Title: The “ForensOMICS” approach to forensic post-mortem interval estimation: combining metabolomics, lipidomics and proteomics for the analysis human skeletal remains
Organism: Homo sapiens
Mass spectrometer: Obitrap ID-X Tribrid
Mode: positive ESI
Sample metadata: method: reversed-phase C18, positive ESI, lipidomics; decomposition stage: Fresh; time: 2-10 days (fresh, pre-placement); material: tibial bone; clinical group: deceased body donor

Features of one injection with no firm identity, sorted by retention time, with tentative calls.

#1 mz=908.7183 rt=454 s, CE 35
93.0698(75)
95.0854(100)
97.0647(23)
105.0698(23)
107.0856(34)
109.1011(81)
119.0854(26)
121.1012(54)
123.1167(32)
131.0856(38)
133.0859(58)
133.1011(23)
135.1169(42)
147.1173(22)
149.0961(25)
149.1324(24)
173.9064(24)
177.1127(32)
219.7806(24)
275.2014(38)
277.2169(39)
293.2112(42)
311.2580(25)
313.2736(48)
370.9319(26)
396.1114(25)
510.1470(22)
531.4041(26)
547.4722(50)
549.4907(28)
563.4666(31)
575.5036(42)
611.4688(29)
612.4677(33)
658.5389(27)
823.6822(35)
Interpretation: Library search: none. No confident formula. Small ions: 149.1324 C11H17+, 149.0961 C10H13O+, 147.1173 C11H15+, 131.0856 C10H11+, 123.1167 C9H15+, 119.0854 C9H11+, 109.1011 C8H13+, 107.0856 C8H11+, 105.0698 C8H9+, 97.0647 C6H9O+, 95.0854 C7H11+, 93.0698 C7H9+.

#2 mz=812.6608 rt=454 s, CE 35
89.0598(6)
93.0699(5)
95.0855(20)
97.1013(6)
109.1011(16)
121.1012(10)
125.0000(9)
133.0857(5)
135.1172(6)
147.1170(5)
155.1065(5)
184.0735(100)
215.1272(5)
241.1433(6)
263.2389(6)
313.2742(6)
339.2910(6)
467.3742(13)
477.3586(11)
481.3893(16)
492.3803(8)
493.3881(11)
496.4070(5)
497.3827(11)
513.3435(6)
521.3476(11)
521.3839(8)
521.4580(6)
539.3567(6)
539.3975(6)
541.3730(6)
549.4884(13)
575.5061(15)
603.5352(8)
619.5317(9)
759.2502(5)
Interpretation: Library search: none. No confident formula. Small ions: 155.1065 C9H15O2+, 147.1170 C11H15+, 109.1011 C8H13+, 97.1013 C7H13+, 95.0855 C7H11+, 89.0598 C4H9O2+.

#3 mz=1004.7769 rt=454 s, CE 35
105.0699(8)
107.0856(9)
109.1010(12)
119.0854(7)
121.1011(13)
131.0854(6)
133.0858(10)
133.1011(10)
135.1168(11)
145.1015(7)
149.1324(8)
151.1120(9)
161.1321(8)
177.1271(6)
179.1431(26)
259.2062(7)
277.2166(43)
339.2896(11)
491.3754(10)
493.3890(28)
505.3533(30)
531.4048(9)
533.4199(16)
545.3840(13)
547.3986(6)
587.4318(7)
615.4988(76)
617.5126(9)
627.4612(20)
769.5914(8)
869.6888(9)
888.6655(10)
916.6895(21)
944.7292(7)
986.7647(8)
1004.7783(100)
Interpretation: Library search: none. No confident formula. Precursor loses H2O to 986.7647. Small ions: 161.1321 C12H17+, 151.1120 C10H15O+, 149.1324 C11H17+, 145.1015 C11H13+, 131.0854 C10H11+, 119.0854 C9H11+, 109.1010 C8H13+, 107.0856 C8H11+, 105.0699 C8H9+.

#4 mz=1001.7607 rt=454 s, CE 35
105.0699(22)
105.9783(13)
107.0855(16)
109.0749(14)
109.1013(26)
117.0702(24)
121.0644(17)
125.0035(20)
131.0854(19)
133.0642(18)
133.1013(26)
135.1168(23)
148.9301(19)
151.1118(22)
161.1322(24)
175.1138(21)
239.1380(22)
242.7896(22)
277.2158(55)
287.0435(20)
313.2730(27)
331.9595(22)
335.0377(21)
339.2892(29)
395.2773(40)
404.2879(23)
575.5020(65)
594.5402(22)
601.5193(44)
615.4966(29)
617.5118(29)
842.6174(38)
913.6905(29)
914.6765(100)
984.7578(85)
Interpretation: Tentative composition C65H102NaO6+. This ion alone may not settle the call. Confidence 0.65.
Peak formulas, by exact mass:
- m/z 105.0699 C8H9+
- m/z 107.0855 C8H11+
- m/z 109.1013 C8H13+
- m/z 117.0702 C9H9+
- m/z 121.0644 C8H9O+
- m/z 131.0854 C10H11+
- m/z 133.0642 C9H9O+
- m/z 151.1118 C10H15O+
- m/z 161.1322 C12H17+
- m/z 277.2158 C18H29O2+
- m/z 313.2730 C19H37O3+
- m/z 339.2892 C21H39O3+
- m/z 395.2773 C21H40NaO5+
- m/z 601.5193 C39H69O4+
- m/z 842.6174 C56H83NaO4+•
- m/z 914.6765 C60H91NaO5+•
- m/z 984.7578 C65H101NaO5+•

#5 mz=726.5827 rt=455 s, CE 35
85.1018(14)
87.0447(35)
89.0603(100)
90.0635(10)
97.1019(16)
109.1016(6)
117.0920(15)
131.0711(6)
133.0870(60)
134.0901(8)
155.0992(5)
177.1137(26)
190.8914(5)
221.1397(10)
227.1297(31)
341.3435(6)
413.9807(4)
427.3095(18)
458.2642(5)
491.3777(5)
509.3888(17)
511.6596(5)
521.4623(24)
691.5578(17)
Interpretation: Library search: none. No confident formula. Small ions: 109.1016 C8H13+, 89.0603 C4H9O2+, 87.0447 C4H7O2+, 85.1018 C6H13+. The spectrum may be mixed.

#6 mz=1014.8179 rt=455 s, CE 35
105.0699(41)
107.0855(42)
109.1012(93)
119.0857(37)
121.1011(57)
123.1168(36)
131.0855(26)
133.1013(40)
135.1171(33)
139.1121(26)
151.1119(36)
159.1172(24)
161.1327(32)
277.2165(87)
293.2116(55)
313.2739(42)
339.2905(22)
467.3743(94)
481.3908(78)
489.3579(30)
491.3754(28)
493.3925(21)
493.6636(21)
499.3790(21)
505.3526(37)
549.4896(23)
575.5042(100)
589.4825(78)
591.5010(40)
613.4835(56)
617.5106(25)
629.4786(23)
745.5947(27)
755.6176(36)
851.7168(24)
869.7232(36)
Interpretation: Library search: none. No confident formula. Small ions: 161.1327 C12H17+, 159.1172 C12H15+, 151.1119 C10H15O+, 139.1121 C9H15O+, 131.0855 C10H11+, 123.1168 C9H15+, 119.0857 C9H11+, 109.1012 C8H13+, 107.0855 C8H11+, 105.0699 C8H9+.

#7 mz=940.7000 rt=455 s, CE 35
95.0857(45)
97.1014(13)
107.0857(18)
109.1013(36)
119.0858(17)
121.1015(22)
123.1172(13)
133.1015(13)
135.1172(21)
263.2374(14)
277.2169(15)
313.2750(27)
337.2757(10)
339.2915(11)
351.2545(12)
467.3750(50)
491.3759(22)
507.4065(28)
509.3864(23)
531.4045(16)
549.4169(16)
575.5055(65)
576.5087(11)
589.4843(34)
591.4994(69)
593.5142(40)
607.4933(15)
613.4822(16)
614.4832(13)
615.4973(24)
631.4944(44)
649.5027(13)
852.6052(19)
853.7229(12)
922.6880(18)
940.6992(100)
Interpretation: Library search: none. No confident formula. Small ions: 123.1172 C9H15+, 119.0858 C9H11+, 109.1013 C8H13+, 107.0857 C8H11+, 97.1014 C7H13+, 95.0857 C7H11+. The spectrum may be mixed.

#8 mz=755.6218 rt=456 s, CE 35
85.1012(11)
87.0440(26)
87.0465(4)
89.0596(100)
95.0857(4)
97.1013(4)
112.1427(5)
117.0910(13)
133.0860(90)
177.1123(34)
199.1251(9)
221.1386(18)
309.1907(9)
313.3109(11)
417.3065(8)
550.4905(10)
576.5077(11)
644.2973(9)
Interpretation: Tentative composition C44H84NO8+. What was isolated is the M+1 isotope of that ion. Confidence 0.71. The spectrum may be mixed.

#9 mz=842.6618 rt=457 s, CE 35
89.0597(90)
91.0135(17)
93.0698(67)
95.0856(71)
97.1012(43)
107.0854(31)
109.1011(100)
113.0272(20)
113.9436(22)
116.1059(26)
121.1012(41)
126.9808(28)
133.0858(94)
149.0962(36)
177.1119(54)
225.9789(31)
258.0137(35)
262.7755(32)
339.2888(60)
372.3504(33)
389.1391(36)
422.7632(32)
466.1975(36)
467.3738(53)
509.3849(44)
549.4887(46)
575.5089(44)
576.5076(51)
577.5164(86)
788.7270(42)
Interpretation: Tentative composition C48H93NO8P+. This scan alone may not settle the call. Confidence 0.74. The spectrum may be mixed.
Peak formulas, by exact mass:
- m/z 93.0698 C7H9+
- m/z 95.0856 C7H11+
- m/z 97.1012 C7H13+
- m/z 107.0854 C8H11+
- m/z 109.1011 C8H13+
- m/z 149.0962 C10H13O+
- m/z 339.2888 C21H39O3+
- m/z 467.3738 C28H51O5+
- m/z 549.4887 C35H65O4+
- m/z 577.5164 C37H69O4+

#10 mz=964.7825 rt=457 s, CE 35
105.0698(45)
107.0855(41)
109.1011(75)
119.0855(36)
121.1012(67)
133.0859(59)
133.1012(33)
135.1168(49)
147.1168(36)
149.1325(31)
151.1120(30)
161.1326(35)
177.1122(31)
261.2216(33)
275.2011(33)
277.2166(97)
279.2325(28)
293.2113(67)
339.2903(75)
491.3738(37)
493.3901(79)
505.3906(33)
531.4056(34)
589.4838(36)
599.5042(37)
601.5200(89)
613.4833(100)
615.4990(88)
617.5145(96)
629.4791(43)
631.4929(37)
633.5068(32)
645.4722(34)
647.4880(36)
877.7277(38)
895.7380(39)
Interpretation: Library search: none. No confident formula. Small ions: 161.1326 C12H17+, 151.1120 C10H15O+, 149.1325 C11H17+, 147.1168 C11H15+, 119.0855 C9H11+, 109.1011 C8H13+, 107.0855 C8H11+, 105.0698 C8H9+.

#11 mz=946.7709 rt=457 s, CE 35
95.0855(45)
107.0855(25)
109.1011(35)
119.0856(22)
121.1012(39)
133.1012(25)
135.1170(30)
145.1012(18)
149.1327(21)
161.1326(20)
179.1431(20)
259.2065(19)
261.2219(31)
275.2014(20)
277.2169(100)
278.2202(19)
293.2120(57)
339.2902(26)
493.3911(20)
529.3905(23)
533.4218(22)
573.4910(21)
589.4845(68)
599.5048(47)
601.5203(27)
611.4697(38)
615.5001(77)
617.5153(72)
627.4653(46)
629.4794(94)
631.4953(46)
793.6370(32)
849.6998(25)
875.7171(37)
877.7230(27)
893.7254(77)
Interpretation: Tentative composition C57H104NO9+. Confidence 0.72.
Peak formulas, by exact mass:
- m/z 95.0855 C7H11+
- m/z 107.0855 C8H11+
- m/z 109.1011 C8H13+
- m/z 119.0856 C9H11+
- m/z 145.1012 C11H13+
- m/z 149.1327 C11H17+
- m/z 161.1326 C12H17+
- m/z 179.1431 C12H19O+
- m/z 259.2065 C18H27O+
- m/z 261.2219 C18H29O+
- m/z 275.2014 C18H27O2+
- m/z 277.2169 C18H29O2+
- m/z 293.2120 C18H29O3+
- m/z 339.2902 C21H39O3+
- m/z 493.3911 C33H51NO2+•
- m/z 529.3905 C33H53O5+
- m/z 533.4218 C33H57O5+
- m/z 589.4845 C37H65O5+
- m/z 599.5048 C39H67O4+
- m/z 601.5203 C39H69O4+
- m/z 615.5001 C39H67O5+
- m/z 617.5153 C39H69O5+
- m/z 629.4794 C39H65O6+
- m/z 631.4953 C39H67O6+
- m/z 849.6998 C55H93O6+ (loss of C2H11NO3)
- m/z 875.7171 C53H97NO8+•
- m/z 893.7254 C57H97O7+ (loss of 2 H2O + NH3)

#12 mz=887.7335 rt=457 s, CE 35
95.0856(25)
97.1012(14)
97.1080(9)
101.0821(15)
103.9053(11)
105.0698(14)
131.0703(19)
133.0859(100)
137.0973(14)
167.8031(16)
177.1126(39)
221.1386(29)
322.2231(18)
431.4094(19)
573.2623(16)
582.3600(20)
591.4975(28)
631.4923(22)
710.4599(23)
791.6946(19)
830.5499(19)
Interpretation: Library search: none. No confident formula. Small ions: 131.0703 C6H11O3+, 105.0698 C8H9+, 101.0821 C3H9N4+, 97.1012 C7H13+, 95.0856 C7H11+. The spectrum may be mixed.

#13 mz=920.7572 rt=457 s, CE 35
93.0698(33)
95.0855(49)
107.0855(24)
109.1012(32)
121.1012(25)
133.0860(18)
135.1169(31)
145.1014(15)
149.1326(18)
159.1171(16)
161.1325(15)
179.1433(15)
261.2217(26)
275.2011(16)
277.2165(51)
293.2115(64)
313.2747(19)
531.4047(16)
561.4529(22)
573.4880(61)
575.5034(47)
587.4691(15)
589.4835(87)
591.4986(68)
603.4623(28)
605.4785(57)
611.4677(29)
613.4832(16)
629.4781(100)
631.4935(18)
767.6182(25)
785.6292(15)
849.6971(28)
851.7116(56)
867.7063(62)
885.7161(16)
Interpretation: Tentative composition C55H102NO9+. This scan alone may not settle the call. Confidence 0.69.
Peak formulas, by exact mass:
- m/z 93.0698 C7H9+
- m/z 95.0855 C7H11+
- m/z 107.0855 C8H11+
- m/z 109.1012 C8H13+
- m/z 145.1014 C11H13+
- m/z 149.1326 C11H17+
- m/z 159.1171 C12H15+
- m/z 161.1325 C12H17+
- m/z 179.1433 C12H19O+
- m/z 261.2217 C18H29O+
- m/z 275.2011 C18H27O2+
- m/z 277.2165 C18H29O2+
- m/z 293.2115 C18H29O3+
- m/z 313.2747 C19H37O3+
- m/z 531.4047 C33H55O5+
- m/z 561.4529 C35H61O5+
- m/z 573.4880 C37H65O4+
- m/z 575.5034 C37H67O4+
- m/z 587.4691 C37H63O5+
- m/z 589.4835 C37H65O5+
- m/z 591.4986 C37H67O5+
- m/z 603.4623 C37H63O6+
- m/z 605.4785 C37H65O6+
- m/z 631.4935 C39H67O6+
- m/z 849.6971 C55H93O6+ (loss of H9NO3)
- m/z 867.7063 C55H95O7+ (loss of 2 H2O + NH3)
- m/z 885.7161 C55H97O8+ (loss of H2O + NH3)

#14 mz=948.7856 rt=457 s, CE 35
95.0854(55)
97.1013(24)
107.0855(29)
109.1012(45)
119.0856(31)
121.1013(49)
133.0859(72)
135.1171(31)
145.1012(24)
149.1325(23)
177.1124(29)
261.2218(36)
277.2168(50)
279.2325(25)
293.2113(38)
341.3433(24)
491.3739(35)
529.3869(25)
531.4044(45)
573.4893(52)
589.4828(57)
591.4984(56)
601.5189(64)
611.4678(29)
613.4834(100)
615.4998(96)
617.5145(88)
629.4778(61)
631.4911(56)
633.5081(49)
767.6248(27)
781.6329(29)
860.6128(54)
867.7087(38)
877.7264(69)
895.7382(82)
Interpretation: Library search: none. No confident formula. Small ions: 149.1325 C11H17+, 145.1012 C11H13+, 119.0856 C9H11+, 109.1012 C8H13+, 107.0855 C8H11+, 97.1013 C7H13+, 95.0854 C7H11+.

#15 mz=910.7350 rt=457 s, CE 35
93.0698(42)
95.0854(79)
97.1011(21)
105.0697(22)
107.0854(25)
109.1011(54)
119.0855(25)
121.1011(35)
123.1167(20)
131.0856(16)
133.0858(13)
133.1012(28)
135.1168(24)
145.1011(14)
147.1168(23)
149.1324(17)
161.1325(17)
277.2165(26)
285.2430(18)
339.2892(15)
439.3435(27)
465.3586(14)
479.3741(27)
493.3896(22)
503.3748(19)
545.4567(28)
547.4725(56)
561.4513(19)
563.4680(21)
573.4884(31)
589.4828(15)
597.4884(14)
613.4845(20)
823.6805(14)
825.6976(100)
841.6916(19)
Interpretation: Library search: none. No confident formula. Small ions: 161.1325 C12H17+, 149.1324 C11H17+, 147.1168 C11H15+, 145.1011 C11H13+, 131.0856 C10H11+, 123.1167 C9H15+, 119.0855 C9H11+, 109.1011 C8H13+, 107.0854 C8H11+, 105.0697 C8H9+, 97.1011 C7H13+, 95.0854 C7H11+, 93.0698 C7H9+.

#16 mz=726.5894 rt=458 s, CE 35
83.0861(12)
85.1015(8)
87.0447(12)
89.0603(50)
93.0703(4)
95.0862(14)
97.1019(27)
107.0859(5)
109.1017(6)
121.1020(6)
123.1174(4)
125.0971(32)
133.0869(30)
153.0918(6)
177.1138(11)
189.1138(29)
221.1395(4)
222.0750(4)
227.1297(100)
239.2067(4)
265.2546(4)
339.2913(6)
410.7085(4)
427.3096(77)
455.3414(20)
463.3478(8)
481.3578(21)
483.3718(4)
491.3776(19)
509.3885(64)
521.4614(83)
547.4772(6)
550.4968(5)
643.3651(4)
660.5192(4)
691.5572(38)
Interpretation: Tentative composition C42H80NO8+. The spectrum may be mixed.
